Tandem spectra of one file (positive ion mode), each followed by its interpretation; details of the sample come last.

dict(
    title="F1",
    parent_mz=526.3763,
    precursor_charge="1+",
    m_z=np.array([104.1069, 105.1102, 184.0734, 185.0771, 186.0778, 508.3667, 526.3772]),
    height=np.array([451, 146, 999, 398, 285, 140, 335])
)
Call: Ion formula C26H55NO7P+; adduct and structure open. Class: Glycerophospholipids. The selected precursor is its M+2 isotope peak. Eluted at 9.2 min.

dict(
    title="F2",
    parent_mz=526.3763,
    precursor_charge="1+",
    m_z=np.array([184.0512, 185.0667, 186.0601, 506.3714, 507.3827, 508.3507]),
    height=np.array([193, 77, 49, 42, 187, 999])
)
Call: Ion formula probably C26H55NO7P+. The selected precursor is its M+2 isotope peak. Eluted at 9.2 min.

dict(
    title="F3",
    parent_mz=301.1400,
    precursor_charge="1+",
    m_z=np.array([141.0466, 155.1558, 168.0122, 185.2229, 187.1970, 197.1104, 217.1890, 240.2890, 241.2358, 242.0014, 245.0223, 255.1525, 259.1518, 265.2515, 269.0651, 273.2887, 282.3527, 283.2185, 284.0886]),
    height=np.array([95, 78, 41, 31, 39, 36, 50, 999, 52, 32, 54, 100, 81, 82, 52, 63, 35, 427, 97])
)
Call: Ion formula C16H22NaO4+; adduct and structure open. This ion alone may not settle the call. Some main peaks are unassigned, so the spectrum may be mixed. Eluted at 9.2 min.

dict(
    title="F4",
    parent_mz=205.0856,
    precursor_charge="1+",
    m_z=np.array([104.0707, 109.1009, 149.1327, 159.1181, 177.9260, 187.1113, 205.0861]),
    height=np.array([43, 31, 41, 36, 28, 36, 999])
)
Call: Ion formula probably C12H13O3+. This scan alone may not settle the call. Eluted at 9.2 min.

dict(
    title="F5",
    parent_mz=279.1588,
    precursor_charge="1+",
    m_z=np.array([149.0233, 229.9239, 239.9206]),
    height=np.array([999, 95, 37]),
    annotation=["C8H5O3+", "", ""]
)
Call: Ion C16H23O4+, likely [M+H]+ of C16H22O4; structure open. Eluted at 9.3 min.
Candidates for C16H22O4 [M+H]+, with the chance of each: Dibutyl phthalate, CCCCOC(=O)c1ccccc1C(=O)OCCCC, p=30%; Diisobutyl phthalate, CC(C)COC(=O)c1ccccc1C(=O)OCC(C)C, p=8%; MEHP, CCCCC(CC)COC(=O)c1ccccc1C(=O)O, p=5%; Octyl hydrogen phthalate, CCCCCCCCOC(=O)c1ccccc1C(=O)O, p=5%; other, p=52%

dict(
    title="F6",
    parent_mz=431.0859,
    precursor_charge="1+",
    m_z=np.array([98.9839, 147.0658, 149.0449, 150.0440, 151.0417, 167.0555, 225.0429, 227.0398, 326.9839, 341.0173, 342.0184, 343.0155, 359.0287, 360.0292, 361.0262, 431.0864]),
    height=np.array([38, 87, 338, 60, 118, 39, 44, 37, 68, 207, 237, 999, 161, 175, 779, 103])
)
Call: Likely metal adduct ion. Eluted at 9.4 min.

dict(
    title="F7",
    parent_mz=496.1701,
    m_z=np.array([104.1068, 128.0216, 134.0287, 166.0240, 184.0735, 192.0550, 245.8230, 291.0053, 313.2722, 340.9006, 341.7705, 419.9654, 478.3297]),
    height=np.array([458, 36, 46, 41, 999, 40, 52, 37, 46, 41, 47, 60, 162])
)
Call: Low-mass fragments fit 104.1068 C5H14NO+. Commonly read as 104.1068 (choline), though other structures fit. Formula candidates: C25H26N3O8+ (score 0.32, explains 54%). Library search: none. Eluted at 9.4 min.

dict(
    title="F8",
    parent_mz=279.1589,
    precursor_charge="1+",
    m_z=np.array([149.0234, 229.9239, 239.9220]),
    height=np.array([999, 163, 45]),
    annotation=["C8H5O3+", "", ""]
)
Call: Ion C16H23O4+, likely [M+H]+ of C16H22O4; structure open. Class: Benzene and substituted derivatives. Eluted at 9.4 min.
Candidates for C16H22O4 [M+H]+, with the chance of each: Dibutyl phthalate, CCCCOC(=O)c1ccccc1C(=O)OCCCC, p=30%; Diisobutyl phthalate, CC(C)COC(=O)c1ccccc1C(=O)OCC(C)C, p=8%; MEHP, CCCCC(CC)COC(=O)c1ccccc1C(=O)O, p=5%; Octyl hydrogen phthalate, CCCCCCCCOC(=O)c1ccccc1C(=O)O, p=5%; other, p=52%

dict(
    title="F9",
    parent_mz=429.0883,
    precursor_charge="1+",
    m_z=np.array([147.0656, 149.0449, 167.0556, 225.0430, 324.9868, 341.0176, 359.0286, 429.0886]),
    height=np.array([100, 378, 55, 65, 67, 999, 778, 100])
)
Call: Likely siloxane background ion. Eluted at 9.5 min.

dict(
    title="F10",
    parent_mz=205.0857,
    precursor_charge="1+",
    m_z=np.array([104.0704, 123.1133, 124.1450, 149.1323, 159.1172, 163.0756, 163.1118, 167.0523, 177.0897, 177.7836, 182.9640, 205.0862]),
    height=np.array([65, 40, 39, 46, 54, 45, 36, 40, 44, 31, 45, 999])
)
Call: Ion formula probably C12H13O3+. This scan alone may not settle the call. Eluted at 9.5 min.

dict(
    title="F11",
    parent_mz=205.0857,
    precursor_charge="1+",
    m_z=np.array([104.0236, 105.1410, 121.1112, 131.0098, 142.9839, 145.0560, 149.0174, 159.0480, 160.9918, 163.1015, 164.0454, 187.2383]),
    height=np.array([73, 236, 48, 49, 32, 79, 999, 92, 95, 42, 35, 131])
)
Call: Ion formula probably C12H13O3+. This scan alone may not settle the call. Some main peaks are unassigned, so the spectrum may be mixed. Eluted at 9.5 min.

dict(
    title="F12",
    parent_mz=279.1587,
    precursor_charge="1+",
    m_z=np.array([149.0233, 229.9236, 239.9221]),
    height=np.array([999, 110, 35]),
    annotation=["C8H5O3+", "", ""]
)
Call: Ion C16H23O4+, likely [M+H]+ of C16H22O4; structure open. Eluted at 9.6 min.
Candidates for C16H22O4 [M+H]+, with the chance of each: Dibutyl phthalate, CCCCOC(=O)c1ccccc1C(=O)OCCCC, p=30%; Diisobutyl phthalate, CC(C)COC(=O)c1ccccc1C(=O)OCC(C)C, p=8%; MEHP, CCCCC(CC)COC(=O)c1ccccc1C(=O)O, p=5%; Octyl hydrogen phthalate, CCCCCCCCOC(=O)c1ccccc1C(=O)O, p=5%; other, p=52%

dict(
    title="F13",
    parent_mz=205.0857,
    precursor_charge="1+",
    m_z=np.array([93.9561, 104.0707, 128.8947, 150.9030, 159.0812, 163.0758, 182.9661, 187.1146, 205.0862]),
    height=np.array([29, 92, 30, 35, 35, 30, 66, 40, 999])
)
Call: Ion formula probably C12H13O3+. This scan alone may not settle the call. Eluted at 9.6 min.

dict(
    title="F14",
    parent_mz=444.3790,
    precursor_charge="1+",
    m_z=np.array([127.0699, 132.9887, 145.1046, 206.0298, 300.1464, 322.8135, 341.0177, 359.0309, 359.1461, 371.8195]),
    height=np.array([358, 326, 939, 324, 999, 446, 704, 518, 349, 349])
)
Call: Likely siloxane background ion. This scan alone may not settle the call. Eluted at 9.7 min.

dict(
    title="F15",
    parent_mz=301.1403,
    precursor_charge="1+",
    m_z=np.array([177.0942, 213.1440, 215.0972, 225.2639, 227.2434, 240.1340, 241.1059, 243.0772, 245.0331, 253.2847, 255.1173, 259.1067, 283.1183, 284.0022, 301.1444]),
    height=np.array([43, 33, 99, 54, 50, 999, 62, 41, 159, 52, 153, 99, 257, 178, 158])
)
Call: Ion formula C16H22NaO4+; adduct and structure open. This ion alone may not settle the call. Eluted at 9.7 min.

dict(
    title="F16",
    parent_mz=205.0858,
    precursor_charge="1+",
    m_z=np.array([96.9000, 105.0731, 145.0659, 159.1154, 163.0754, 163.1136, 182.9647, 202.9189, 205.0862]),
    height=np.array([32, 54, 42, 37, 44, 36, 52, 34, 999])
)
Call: Ion formula probably C12H13O3+. This scan alone may not settle the call. Eluted at 9.8 min.

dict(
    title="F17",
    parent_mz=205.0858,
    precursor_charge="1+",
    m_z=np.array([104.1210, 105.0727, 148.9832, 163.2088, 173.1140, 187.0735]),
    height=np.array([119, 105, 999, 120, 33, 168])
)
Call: Ion formula probably C12H13O3+. This scan alone may not settle the call. Some main peaks are unassigned, so the spectrum may be mixed. Eluted at 9.8 min.

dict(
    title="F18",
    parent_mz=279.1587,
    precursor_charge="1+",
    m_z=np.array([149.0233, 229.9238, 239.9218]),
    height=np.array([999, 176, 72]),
    annotation=["C8H5O3+", "", ""]
)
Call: Ion C16H23O4+, likely [M+H]+ of C16H22O4; structure open. Eluted at 9.9 min.
Candidates for C16H22O4 [M+H]+, with the chance of each: Dibutyl phthalate, CCCCOC(=O)c1ccccc1C(=O)OCCCC, p=30%; Diisobutyl phthalate, CC(C)COC(=O)c1ccccc1C(=O)OCC(C)C, p=8%; MEHP, CCCCC(CC)COC(=O)c1ccccc1C(=O)O, p=5%; Octyl hydrogen phthalate, CCCCCCCCOC(=O)c1ccccc1C(=O)O, p=5%; other, p=52%

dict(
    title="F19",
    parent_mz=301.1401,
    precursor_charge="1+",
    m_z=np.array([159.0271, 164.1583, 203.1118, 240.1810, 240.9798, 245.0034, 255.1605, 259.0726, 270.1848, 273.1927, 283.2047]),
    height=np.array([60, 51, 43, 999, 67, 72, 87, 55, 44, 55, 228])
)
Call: Ion formula C16H22NaO4+; adduct and structure open. This ion alone may not settle the call. Some main peaks are unassigned, so the spectrum may be mixed. Eluted at 10.0 min.

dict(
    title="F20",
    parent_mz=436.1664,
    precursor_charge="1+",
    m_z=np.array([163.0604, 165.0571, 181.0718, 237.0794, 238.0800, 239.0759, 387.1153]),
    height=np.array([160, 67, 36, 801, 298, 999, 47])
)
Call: Ion formula probably C24H23FN3O4+. This scan alone may not settle the call. Eluted at 10.0 min.

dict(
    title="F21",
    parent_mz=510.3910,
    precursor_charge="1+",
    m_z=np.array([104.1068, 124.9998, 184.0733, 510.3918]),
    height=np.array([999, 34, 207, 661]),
    annotation=["C5H14NO+", "", "C5H15NO4P+", "precursor"]
)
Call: Likely the lipid LPC O-18:0 (C26H56NO6P, [M+H]+). Eluted at 10.0 min.

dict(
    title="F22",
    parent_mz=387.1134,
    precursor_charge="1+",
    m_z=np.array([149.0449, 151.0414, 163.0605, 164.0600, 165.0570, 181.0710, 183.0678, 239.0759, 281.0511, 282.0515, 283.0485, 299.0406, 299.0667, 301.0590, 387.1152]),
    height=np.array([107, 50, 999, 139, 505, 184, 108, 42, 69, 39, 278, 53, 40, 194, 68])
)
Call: Formula candidates: C16H24N2O5PS+ (score 0.09, explains 81%). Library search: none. Eluted at 10.1 min.

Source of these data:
Sample origin: Homo sapiens
MS platform: LTQ Velos ETD
Clinical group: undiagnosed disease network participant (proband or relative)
Material: blood plasma
Method: LC-MS/MS lipidomics positive mode
Dataset: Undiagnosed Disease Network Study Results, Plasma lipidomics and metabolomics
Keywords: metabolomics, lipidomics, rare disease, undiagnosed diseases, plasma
